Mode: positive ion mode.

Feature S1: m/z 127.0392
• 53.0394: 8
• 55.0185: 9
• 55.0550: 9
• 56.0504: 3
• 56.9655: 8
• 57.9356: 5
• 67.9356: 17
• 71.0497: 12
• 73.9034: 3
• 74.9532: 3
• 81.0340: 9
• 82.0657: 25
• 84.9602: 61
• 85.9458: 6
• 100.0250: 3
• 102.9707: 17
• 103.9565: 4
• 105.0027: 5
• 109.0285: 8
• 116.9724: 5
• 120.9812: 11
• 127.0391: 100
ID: The ion is C6H7O3+. This scan alone may not settle the call. Some main peaks are unassigned, so the spectrum may be mixed. RT = 1.9 min

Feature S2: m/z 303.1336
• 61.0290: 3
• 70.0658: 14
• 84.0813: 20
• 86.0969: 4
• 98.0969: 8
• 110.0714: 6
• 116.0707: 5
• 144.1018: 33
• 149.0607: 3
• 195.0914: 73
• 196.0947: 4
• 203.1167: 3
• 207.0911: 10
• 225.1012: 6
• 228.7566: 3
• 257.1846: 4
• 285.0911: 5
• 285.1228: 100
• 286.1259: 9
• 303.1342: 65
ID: Tentatively Aspergillspin B, OCC(O)C(O)CC(O)c1nccc2c1[nH]c1ccccc12 (C16H18N2O4, [M+H]+). RT = 2.0 min.
Annotated peaks: 303.1342 C16H19N2O4+ (precursor); 285.1228 C16H17N2O3+ (loss of H2O); 207.0911 C14H11N2+ (loss of C2H8O4); 195.0914 C13H11N2+; 144.1018 C7H14NO2+; 116.0707 C5H10NO2+; 98.0969 C6H12N+; 86.0969 C5H12N+; 84.0813 C5H10N+; 70.0658 C4H8N+
Structure candidates for C16H18N2O4 [M+H]+, most likely first: Aspergillspin B, OCC(O)C(O)CC(O)c1nccc2c1[nH]c1ccccc12 (0.54); none of these (0.46)

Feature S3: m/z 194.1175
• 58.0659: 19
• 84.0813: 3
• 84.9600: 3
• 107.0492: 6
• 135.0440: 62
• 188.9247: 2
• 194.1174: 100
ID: Tentatively (4-carboxyphenyl)methyl-trimethylazanium, C[N+](C)(C)Cc1ccc(C(=O)O)cc1 (C11H16NO2, [M]+). RT = 1.6 min.
Annotated peaks: 194.1174 C11H16NO2+ (precursor); 135.0440 C8H7O2+ (loss of C3H9N); 107.0492 C7H7O+ (loss of C4H9NO); 84.0813 C5H10N+; 58.0659 C3H8N+
Structure candidates for C11H16NO2 [M]+, most likely first: (4-carboxyphenyl)methyl-trimethylazanium, C[N+](C)(C)Cc1ccc(C(=O)O)cc1 (0.58); (3-carboxyphenyl)methyl-trimethylazanium, C[N+](C)(C)Cc1cccc(C(=O)O)c1 (0.06); none of these (0.36)

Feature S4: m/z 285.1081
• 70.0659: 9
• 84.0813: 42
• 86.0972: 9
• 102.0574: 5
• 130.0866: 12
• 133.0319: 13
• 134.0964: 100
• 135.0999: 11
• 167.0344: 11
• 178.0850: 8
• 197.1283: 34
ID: Formula candidates: C12H17N2O6+ (score 0.72, explains 68%). If right, neutral C12H16N2O6, [M+H]+. Under C12H17N2O6+: main product ions: 197.1283 C10H17N2O2+, 167.0344 C8H7O4+, 134.0964 C9H12N+, 130.0866 C6H12NO2+, 86.0972 C5H12N+, 84.0813 C5H10N+, 70.0659 C4H8N+. RT = 1.7 min

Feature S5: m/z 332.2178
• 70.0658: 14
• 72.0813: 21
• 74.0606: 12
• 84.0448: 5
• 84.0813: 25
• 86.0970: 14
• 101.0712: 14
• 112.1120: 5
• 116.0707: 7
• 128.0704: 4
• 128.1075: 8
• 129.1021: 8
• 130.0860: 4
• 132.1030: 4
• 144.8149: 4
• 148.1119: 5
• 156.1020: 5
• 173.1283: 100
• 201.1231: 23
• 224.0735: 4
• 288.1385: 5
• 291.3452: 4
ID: Ion C15H30N3O5+, likely [M+H]+ of C15H29N3O5; structure open. RT = 2.0 min.
Annotated peaks: 201.1231 C9H17N2O3+; 173.1283 C8H17N2O2+; 156.1020 C8H14NO2+; 148.1119 C10H14N+; 130.0860 C6H12NO2+; 129.1021 C6H13N2O+; 128.1075 C7H14NO+; 116.0707 C5H10NO2+; 112.1120 C7H14N+; 101.0712 C4H9N2O+; 86.0970 C5H12N+; 84.0813 C5H10N+; 84.0448 C4H6NO+; 74.0606 C3H8NO+; 72.0813 C4H10N+; 70.0658 C4H8N+
Structure candidates for C15H29N3O5 [M+H]+, most likely first: Thr-Val-Leu, CC(C)CC(NC(=O)C(NC(=O)C(N)C(C)O)C(C)C)C(=O)O (0.20); Thr-Val-Ile, CCC(C)C(NC(=O)C(NC(=O)C(N)C(C)O)C(C)C)C(=O)O (0.14); none of these (0.66)

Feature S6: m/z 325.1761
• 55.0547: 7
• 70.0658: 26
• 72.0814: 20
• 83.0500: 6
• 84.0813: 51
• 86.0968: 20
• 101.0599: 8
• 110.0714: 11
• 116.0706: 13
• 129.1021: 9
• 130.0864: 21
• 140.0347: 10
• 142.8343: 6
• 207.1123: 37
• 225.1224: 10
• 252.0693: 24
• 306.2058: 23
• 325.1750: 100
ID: Ion formula probably C16H25N2O5+. This spectrum alone may not be enough to confirm it. RT = 2.0 min.
Annotated peaks: 325.1750 C16H25N2O5+ (precursor); 207.1123 C11H15N2O2+; 140.0347 C6H6NO3+; 130.0864 C6H12NO2+; 129.1021 C6H13N2O+; 116.0706 C5H10NO2+; 101.0599 C5H9O2+; 86.0968 C5H12N+; 84.0813 C5H10N+; 83.0500 C5H7O+; 72.0814 C4H10N+; 70.0658 C4H8N+; 55.0547 C4H7+

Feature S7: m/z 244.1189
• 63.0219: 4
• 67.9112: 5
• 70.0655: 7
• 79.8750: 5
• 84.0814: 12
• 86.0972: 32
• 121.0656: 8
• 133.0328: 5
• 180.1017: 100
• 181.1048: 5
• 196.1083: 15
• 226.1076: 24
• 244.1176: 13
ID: Ion C11H18NO5+, likely [M+H]+ of C11H17NO5; structure open. RT = 1.6 min.
Annotated peaks: 244.1176 C11H18NO5+ (precursor); 226.1076 C11H16NO4+ (loss of H2O); 180.1017 C10H14NO2+ (loss of CH2O2 + H2O); 121.0656 C8H9O+; 86.0972 C5H12N+; 84.0814 C5H10N+; 70.0655 C4H8N+

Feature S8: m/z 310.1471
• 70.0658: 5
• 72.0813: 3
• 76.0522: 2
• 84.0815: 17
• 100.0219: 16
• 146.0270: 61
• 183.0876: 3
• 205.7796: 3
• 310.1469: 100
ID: Formula candidates: C16H24NO3S+ (score 0.89, explains 87%). If right, neutral C16H23NO3S, [M+H]+. Under C16H24NO3S+: assigned ions: 146.0270 C5H8NO2S+, 100.0219 C4H6NS+, 84.0815 C5H10N+, 72.0813 C4H10N+, 70.0658 C4H8N+. RT = 1.9 min

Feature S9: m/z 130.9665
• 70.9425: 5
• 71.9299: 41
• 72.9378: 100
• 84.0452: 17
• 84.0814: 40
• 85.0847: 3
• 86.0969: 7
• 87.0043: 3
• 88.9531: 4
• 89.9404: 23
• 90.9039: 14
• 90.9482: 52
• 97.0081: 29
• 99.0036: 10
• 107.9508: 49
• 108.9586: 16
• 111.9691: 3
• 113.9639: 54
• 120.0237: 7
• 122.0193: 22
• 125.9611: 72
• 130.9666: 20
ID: Reads as inorganic or metal-containing ion. RT = 1.8 min

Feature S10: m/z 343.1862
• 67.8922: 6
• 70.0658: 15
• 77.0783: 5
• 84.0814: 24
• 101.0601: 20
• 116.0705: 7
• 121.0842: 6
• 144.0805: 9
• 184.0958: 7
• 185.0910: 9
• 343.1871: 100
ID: By mass alone: 116.0705 C5H10NO2+, 101.0601 C5H9O2+, 84.0814 C5H10N+, 70.0658 C4H8N+. Often a marker: 84.0814 (lysine or pipecolate immonium), 70.0658 (proline immonium); isomers are possible. RT = 1.9 min

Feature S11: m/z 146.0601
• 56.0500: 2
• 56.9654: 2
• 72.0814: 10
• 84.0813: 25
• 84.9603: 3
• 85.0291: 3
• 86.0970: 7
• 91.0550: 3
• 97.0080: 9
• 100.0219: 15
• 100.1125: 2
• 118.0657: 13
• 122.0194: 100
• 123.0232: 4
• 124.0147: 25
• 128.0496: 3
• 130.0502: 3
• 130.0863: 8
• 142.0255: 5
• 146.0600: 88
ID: The ion is C9H8NO+. Possibly formed in the source. Some main peaks are unassigned, so the spectrum may be mixed. RT = 1.9 min

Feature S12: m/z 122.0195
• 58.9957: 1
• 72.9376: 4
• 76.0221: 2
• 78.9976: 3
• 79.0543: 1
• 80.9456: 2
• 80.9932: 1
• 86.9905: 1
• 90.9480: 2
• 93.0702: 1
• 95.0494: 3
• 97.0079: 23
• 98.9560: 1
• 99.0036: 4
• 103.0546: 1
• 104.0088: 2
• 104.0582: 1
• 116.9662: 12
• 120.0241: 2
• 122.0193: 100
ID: Unassigned. RT = 2.0 min

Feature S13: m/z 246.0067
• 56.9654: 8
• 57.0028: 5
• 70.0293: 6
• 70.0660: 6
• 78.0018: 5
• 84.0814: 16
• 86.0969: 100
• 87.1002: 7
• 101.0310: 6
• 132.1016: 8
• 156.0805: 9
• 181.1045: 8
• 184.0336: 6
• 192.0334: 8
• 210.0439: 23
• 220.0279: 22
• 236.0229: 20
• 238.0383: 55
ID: By mass alone: 70.0293 C3H4NO+. RT = 1.6 min

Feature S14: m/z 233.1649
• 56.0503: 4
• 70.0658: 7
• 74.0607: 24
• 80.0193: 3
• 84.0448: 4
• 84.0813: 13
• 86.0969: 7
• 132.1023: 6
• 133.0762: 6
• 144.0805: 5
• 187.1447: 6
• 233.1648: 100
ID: Ion C14H21N2O+, likely [M+H]+ of C14H20N2O; structure open. This scan alone may not settle the call. RT = 2.0 min.
Annotated peaks: 233.1648 C14H21N2O+ (precursor); 144.0805 C10H10N+ (loss of C4H11NO); 133.0762 C8H9N2+; 86.0969 C5H12N+; 84.0813 C5H10N+; 84.0448 C4H6NO+; 74.0607 C3H8NO+; 70.0658 C4H8N+; 56.0503 C3H6N+
Structure candidates for C14H20N2O [M+H]+, most likely first: Cc1cccc(C)c1NC(=O)C1CCCCN1 (0.08); Pyrrocaine, Cc1cccc(C)c1NC(=O)CN1CCCC1 (0.03); none of these (0.89)

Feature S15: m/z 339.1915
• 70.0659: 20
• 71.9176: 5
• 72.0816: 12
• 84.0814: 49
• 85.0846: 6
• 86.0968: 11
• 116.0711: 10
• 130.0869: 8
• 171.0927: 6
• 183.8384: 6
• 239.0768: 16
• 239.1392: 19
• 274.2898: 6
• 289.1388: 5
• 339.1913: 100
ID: By mass alone: 130.0869 C6H12NO2+, 116.0711 C5H10NO2+, 86.0968 C5H12N+, 84.0814 C5H10N+. Often a marker: 86.0968 (leucine or isoleucine immonium), 84.0814 (lysine or pipecolate immonium); isomers are possible. RT = 2.0 min

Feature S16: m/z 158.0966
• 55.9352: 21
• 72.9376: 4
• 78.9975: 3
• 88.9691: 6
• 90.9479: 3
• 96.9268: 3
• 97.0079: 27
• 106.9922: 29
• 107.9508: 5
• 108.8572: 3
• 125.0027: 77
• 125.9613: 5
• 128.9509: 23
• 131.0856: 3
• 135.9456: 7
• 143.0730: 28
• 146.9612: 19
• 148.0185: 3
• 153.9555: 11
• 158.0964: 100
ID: The ion is C11H12N+. Possibly formed in the source. Some main peaks are unassigned, so the spectrum may be mixed. RT = 1.8 min

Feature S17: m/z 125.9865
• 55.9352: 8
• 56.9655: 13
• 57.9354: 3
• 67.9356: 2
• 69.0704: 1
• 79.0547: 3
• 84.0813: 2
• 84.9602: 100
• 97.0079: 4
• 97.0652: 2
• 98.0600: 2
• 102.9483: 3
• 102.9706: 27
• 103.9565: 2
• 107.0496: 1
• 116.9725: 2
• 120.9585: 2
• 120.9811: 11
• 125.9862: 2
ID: Reads as calcium adduct ion (CaC3H4NO2+). RT = 1.9 min

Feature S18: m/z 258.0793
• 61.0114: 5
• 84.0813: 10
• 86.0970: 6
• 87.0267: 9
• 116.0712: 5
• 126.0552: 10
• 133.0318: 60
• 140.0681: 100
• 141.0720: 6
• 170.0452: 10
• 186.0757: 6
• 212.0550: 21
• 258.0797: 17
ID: By mass alone: 170.0452 C7H8NO4+, 126.0552 C6H8NO2+, 86.0970 C5H12N+, 84.0813 C5H10N+. RT = 1.7 min

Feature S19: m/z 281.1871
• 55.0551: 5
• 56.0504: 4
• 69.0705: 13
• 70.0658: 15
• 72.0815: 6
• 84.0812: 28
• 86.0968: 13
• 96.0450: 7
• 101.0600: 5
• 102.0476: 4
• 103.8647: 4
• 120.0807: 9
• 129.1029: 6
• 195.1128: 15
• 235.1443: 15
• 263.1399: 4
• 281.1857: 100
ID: Ion formula probably C15H25N2O3+. RT = 2.1 min.
Annotated peaks: 281.1857 C15H25N2O3+ (precursor); 235.1443 C13H19N2O2+ (loss of C2H6O); 195.1128 C10H15N2O2+ (loss of C5H10O); 129.1029 C6H13N2O+; 120.0807 C8H10N+; 101.0600 C5H9O2+; 96.0450 C5H6NO+; 86.0968 C5H12N+; 84.0812 C5H10N+; 72.0815 C4H10N+; 70.0658 C4H8N+; 69.0705 C5H9+; 56.0504 C3H6N+; 55.0551 C4H7+

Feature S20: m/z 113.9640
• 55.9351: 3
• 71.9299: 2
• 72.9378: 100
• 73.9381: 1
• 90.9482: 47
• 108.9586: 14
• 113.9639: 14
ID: Reads as iron adduct ion (FeC2H4NO+). RT = 1.9 min

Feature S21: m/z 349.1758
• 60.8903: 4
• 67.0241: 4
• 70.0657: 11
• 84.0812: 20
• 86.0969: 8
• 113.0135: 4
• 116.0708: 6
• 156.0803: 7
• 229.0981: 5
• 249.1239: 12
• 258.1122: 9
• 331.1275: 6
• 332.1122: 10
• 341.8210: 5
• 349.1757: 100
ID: Ion formula probably C18H25N2O5+. This scan alone may not settle the call. RT = 1.9 min.
Annotated peaks: 349.1757 C18H25N2O5+ (precursor); 258.1122 C15H16NO3+ (loss of C3H9NO2); 249.1239 C13H17N2O3+; 229.0981 C13H13N2O2+; 156.0803 C11H10N+; 116.0708 C5H10NO2+; 86.0969 C5H12N+; 84.0812 C5H10N+; 70.0657 C4H8N+

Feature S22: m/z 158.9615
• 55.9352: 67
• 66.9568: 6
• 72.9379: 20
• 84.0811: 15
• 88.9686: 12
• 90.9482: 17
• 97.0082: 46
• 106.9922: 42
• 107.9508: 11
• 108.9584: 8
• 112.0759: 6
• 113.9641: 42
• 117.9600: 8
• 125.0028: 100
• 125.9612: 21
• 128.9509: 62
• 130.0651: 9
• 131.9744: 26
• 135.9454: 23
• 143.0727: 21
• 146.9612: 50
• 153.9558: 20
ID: Reads as inorganic or metal-containing ion. RT = 1.9 min

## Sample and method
Species: Rattus norvegicus
MS platform: Q Exactive
Preparation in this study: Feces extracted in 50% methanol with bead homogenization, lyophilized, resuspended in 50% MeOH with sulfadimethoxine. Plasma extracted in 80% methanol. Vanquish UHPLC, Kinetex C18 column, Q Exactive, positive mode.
Strain: Sprague Dawley
Extract: methanol-water methanol-water (1:1)
Material: feces
Latitude and longitude as deposited: 42.06 N, 87.67 W
Method: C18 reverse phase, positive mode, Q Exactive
Time: time point 1
Treatment: prebiotic diet (GOS and polydextrose)
Study: ONR Primary - Stool and Plasma
Accession: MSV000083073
